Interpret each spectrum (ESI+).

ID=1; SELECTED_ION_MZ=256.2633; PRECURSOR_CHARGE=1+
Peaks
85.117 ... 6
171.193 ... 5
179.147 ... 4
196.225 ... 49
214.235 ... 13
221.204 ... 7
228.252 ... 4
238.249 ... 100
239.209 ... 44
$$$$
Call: Best ion formula, uncertain: C16H34NO+. Retention time: 24.0 min.

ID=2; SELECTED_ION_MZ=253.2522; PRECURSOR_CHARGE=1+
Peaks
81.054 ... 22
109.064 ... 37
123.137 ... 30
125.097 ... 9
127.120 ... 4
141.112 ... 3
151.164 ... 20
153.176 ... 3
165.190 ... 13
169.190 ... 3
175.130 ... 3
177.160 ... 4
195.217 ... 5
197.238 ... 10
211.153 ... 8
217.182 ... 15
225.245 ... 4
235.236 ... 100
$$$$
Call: The ion is C17H33O+. A better scan would help confirm this. Much of the strong signal is not assigned to this ion. Retention time: 24.1 min.

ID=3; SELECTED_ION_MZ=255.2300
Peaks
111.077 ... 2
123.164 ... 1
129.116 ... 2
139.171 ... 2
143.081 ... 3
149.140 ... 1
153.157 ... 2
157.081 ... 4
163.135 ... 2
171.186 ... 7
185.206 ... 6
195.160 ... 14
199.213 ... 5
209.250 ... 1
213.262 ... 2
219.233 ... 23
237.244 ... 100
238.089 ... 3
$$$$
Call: The ion is C16H31O2+. A better scan would help confirm this. Much of the strong signal is not assigned to this ion. Retention time: 24.3 min.

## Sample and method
Sample origin: Homo sapiens
MS platform: LTQ Orbitrap Velos
Method: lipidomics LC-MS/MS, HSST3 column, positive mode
Time: 48 h
Material: primary lung fibroblasts
Treatment: mock infection (control)
Dataset: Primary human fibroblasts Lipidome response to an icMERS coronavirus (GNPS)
